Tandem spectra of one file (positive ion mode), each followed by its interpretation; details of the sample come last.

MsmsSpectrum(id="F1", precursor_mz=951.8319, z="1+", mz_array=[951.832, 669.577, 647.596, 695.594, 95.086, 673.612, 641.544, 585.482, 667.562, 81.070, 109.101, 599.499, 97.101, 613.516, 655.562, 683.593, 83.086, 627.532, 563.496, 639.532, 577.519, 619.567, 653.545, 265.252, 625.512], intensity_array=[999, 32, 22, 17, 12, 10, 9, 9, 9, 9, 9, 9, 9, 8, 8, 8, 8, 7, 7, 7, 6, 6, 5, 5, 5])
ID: Tentative composition C60H112NaO6+. Likely class: Glycerolipids. Confidence 0.80. Retention time: 1092 s. Collision energy 25.
Assigned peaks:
- 81.070 C6H9+
- 83.086 C6H11+
- 95.086 C7H11+
- 97.101 C7H13+
- 109.101 C8H13+
- 265.252 C18H33O+
- 613.516 C38H70NaO4+
- 619.567 C40H75O4+
- 627.532 C39H72NaO4+
- 639.532 C40H72NaO4+
- 655.562 C41H76NaO4+
- 667.562 C42H76NaO4+
- 683.593 C43H80NaO4+
- 695.594 C44H80NaO4+
- 951.832 precursor

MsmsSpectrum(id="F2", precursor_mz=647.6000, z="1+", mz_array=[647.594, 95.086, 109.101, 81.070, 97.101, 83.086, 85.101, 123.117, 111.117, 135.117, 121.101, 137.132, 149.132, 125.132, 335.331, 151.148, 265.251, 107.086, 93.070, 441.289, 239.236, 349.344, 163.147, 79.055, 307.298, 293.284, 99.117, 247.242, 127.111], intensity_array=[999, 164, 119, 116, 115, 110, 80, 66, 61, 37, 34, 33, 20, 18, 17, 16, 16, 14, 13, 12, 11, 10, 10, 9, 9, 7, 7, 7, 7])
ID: By mass alone: 151.148 C11H19+, 149.132 C11H17+, 137.132 C10H17+, 135.117 C10H15+, 125.132 C9H17+, 123.117 C9H15+, 121.101 C9H13+, 111.117 C8H15+, 109.101 C8H13+, 107.086 C8H11+, 97.101 C7H13+, 95.086 C7H11+, 93.070 C7H9+, 85.101 C6H13+, 83.086 C6H11+, 81.070 C6H9+, 79.055 C6H7+. No formula scored well. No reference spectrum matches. Retention time: 1092 s. Collision energy 25.

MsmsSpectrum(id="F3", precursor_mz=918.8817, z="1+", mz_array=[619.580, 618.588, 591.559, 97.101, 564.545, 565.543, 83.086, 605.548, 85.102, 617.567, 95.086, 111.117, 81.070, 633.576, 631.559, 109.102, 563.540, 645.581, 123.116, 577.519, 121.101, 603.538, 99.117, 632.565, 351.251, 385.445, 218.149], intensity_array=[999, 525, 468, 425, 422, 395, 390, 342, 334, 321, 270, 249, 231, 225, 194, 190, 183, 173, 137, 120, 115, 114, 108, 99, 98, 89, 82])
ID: Tentative composition C59H116NO5+. Confidence 0.58. Retention time: 1092 s. Collision energy 25.
Assigned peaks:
- 81.070 C6H9+
- 83.086 C6H11+
- 85.102 C6H13+
- 95.086 C7H11+
- 97.101 C7H13+
- 99.117 C7H15+
- 109.102 C8H13+
- 111.117 C8H15+
- 121.101 C9H13+
- 123.116 C9H15+
- 563.540 C37H71O3+
- 577.519 C37H69O4+

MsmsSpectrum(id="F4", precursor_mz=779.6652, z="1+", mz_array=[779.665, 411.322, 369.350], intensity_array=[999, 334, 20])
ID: Probably CE 26:4, C53H88O2, as [M+Na]+. Another ion of the same compound would help confirm this. Confidence 0.80. Retention time: 1092 s. Collision energy 25.
Assigned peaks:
- 411.322 C26H44NaO2+
- 779.665 precursor

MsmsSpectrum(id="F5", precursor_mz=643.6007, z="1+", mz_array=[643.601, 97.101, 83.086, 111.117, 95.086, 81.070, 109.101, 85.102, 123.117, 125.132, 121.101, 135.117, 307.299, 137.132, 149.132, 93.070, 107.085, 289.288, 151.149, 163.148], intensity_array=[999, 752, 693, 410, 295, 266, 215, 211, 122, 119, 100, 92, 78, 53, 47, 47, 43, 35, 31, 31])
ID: Tentative composition C43H79O3+. Confidence 0.80. Retention time: 1092 s. Collision energy 25.
Assigned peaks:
- 81.070 C6H9+
- 83.086 C6H11+
- 85.102 C6H13+
- 93.070 C7H9+
- 95.086 C7H11+
- 97.101 C7H13+
- 107.085 C8H11+
- 109.101 C8H13+
- 111.117 C8H15+
- 121.101 C9H13+
- 123.117 C9H15+
- 125.132 C9H17+
- 135.117 C10H15+
- 137.132 C10H17+
- 149.132 C11H17+
- 151.149 C11H19+
- 163.148 C12H19+
- 307.299 C21H39O+
- 643.601 precursor

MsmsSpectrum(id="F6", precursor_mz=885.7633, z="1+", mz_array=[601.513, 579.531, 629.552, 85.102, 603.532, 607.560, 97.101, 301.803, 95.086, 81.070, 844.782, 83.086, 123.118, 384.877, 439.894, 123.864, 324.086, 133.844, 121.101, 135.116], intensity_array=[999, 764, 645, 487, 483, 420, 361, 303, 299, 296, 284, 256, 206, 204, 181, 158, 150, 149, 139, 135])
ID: Tentative composition C55H106KO5+. Another ion of the same compound would help confirm this. Retention time: 1093 s. Collision energy 25.

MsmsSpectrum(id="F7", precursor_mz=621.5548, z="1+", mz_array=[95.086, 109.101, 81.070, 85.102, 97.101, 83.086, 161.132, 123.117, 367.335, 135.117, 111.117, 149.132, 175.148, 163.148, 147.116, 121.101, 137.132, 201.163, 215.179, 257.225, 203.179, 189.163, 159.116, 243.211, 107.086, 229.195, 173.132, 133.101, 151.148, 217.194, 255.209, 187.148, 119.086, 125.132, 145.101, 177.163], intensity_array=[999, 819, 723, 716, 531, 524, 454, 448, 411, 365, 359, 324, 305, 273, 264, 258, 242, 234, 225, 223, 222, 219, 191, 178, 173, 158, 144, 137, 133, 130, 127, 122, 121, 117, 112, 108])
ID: Candidate ion formulas, none certain: C38H73N2O4+ (score 0.79, explains 87%). If C38H73N2O4+: assigned ions: 243.211 C18H27+, 229.195 C17H25+, 217.194 C16H25+, 215.179 C16H23+, 203.179 C15H23+, 201.163 C15H21+, 189.163 C14H21+, 187.148 C14H19+, 177.163 C13H21+, 175.148 C13H19+, 173.132 C13H17+, 163.148 C12H19+, 161.132 C12H17+, 159.116 C12H15+, 151.148 C11H19+, 149.132 C11H17+, 147.116 C11H15+, 145.101 C11H13+, 137.132 C10H17+, 135.117 C10H15+, 133.101 C10H13+, 125.132 C9H17+, 123.117 C9H15+, 121.101 C9H13+, 119.086 C9H11+, 111.117 C8H15+, 109.101 C8H13+, 107.086 C8H11+, 97.101 C7H13+, 95.086 C7H11+, 85.102 C6H13+, 83.086 C6H11+, 81.070 C6H9+. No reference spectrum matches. Retention time: 1093 s. Collision energy 25.

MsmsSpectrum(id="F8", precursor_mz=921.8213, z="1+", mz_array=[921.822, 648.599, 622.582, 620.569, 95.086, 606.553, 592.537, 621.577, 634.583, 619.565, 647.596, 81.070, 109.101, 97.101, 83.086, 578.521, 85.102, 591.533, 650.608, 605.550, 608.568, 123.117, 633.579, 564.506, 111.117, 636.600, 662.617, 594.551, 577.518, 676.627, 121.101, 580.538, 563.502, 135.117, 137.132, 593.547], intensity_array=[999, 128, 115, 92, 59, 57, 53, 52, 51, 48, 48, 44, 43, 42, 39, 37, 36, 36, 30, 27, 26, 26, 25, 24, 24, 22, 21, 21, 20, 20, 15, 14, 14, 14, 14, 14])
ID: Ion formula C59H110NaO5+; adduct and structure open. Another ion of the same compound would help confirm this. The spectrum may be mixed. Retention time: 1093 s. Collision energy 25.

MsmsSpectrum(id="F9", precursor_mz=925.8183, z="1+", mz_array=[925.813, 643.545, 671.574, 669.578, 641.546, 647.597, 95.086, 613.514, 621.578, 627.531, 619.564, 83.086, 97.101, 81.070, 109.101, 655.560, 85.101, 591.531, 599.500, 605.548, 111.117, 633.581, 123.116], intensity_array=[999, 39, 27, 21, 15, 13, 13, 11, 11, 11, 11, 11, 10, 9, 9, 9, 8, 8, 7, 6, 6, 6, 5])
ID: By mass alone: 123.116 C9H15+, 111.117 C8H15+, 109.101 C8H13+, 97.101 C7H13+, 95.086 C7H11+, 85.101 C6H13+, 83.086 C6H11+, 81.070 C6H9+. No formula scored well. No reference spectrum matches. Retention time: 1093 s. Collision energy 25.

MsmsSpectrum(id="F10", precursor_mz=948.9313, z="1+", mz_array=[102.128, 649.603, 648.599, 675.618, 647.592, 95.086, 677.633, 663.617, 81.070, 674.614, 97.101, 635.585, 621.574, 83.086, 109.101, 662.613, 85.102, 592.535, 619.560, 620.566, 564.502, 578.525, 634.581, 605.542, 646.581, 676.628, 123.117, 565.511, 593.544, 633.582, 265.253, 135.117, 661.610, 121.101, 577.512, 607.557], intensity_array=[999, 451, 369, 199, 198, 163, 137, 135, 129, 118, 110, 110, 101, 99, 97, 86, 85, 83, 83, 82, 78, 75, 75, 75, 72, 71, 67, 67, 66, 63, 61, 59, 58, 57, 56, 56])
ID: By mass alone: 135.117 C10H15+, 123.117 C9H15+, 121.101 C9H13+, 109.101 C8H13+, 102.128 C6H16N+, 97.101 C7H13+, 95.086 C7H11+, 85.102 C6H13+, 83.086 C6H11+, 81.070 C6H9+. No formula scored well. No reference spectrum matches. The spectrum may be mixed. Retention time: 1093 s. Collision energy 25.

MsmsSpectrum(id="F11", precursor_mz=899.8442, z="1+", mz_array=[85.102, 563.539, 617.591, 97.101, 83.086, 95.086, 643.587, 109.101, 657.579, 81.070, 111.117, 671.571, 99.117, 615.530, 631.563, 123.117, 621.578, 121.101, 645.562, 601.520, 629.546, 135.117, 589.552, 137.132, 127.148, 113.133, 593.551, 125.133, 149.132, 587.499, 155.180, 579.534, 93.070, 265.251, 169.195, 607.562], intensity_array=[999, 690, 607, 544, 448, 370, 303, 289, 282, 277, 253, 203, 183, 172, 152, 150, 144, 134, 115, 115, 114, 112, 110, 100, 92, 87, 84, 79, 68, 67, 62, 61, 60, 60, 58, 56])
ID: By mass alone: 169.195 C12H25+, 155.180 C11H23+, 149.132 C11H17+, 137.132 C10H17+, 135.117 C10H15+, 127.148 C9H19+, 125.133 C9H17+, 123.117 C9H15+, 121.101 C9H13+, 113.133 C8H17+, 111.117 C8H15+, 109.101 C8H13+, 99.117 C7H15+, 97.101 C7H13+, 95.086 C7H11+, 93.070 C7H9+, 85.102 C6H13+, 83.086 C6H11+, 81.070 C6H9+. No formula scored well. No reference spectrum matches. Retention time: 1094 s. Collision energy 25.

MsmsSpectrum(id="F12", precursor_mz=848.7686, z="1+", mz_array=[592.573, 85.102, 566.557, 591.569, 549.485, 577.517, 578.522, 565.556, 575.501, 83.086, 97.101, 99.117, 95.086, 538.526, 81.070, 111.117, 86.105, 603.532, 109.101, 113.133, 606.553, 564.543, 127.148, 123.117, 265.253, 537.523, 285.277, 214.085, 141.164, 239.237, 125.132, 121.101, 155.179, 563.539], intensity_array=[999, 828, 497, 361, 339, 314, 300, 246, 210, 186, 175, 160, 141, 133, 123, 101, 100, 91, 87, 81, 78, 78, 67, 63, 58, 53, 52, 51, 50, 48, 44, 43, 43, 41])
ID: Tentative composition C53H102NO6+. The spectrum may be mixed. Retention time: 1094 s. Collision energy 25.

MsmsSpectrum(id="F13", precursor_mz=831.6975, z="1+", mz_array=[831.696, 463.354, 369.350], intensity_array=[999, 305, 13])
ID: Tentative composition C57H92NaO2+. Another ion of the same compound would help confirm this. Confidence 0.74. Retention time: 1094 s. Collision energy 25.
Assigned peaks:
- 463.354 C30H48NaO2+
- 831.696 precursor

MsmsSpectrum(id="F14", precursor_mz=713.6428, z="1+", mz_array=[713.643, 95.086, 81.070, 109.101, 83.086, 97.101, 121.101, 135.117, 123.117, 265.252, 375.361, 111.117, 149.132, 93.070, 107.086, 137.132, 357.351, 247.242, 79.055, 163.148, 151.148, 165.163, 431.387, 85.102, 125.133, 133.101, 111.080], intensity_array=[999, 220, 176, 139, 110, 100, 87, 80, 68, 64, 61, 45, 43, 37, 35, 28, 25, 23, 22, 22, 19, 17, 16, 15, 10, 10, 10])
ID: Tentative composition C47H85O4+. Confidence 0.68. Retention time: 1095 s. Collision energy 25.
Assigned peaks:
- 79.055 C6H7+
- 81.070 C6H9+
- 83.086 C6H11+
- 85.102 C6H13+
- 93.070 C7H9+
- 95.086 C7H11+
- 97.101 C7H13+
- 107.086 C8H11+
- 109.101 C8H13+
- 111.080 C7H11O+
- 111.117 C8H15+
- 121.101 C9H13+
- 123.117 C9H15+
- 125.133 C9H17+
- 133.101 C10H13+
- 135.117 C10H15+
- 137.132 C10H17+
- 149.132 C11H17+
- 151.148 C11H19+
- 163.148 C12H19+
- 165.163 C12H21+
- 247.242 C18H31+
- 265.252 C18H33O+
- 357.351 C26H45+
- 375.361 C26H47O+
- 431.387 C29H51O2+
- 713.643 precursor

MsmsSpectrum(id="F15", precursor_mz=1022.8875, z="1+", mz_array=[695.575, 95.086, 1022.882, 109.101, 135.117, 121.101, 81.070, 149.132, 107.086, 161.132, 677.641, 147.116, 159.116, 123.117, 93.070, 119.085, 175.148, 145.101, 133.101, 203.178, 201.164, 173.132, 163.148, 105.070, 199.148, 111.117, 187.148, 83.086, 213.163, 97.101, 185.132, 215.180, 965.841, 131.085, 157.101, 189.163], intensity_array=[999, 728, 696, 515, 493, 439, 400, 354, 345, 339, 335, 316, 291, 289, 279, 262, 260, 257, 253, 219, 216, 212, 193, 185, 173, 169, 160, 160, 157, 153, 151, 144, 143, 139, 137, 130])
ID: By mass alone: 173.132 C13H17+, 161.132 C12H17+, 159.116 C12H15+, 157.101 C12H13+, 149.132 C11H17+, 147.116 C11H15+, 145.101 C11H13+, 135.117 C10H15+, 133.101 C10H13+, 131.085 C10H11+, 123.117 C9H15+, 121.101 C9H13+, 119.085 C9H11+, 111.117 C8H15+, 109.101 C8H13+, 107.086 C8H11+, 105.070 C8H9+, 97.101 C7H13+, 95.086 C7H11+, 93.070 C7H9+, 83.086 C6H11+, 81.070 C6H9+. No formula scored well. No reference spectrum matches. Retention time: 1095 s. Collision energy 25.

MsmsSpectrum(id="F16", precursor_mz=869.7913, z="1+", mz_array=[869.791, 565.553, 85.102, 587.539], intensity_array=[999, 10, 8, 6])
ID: Tentative composition C55H106NaO5+. Confidence 0.64. Retention time: 1096 s. Collision energy 25.
Assigned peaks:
- 85.102 C6H13+
- 869.791 precursor

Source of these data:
Source: Homo sapiens
Instrument: ABI Sciex 6600 TripleTOF
Sample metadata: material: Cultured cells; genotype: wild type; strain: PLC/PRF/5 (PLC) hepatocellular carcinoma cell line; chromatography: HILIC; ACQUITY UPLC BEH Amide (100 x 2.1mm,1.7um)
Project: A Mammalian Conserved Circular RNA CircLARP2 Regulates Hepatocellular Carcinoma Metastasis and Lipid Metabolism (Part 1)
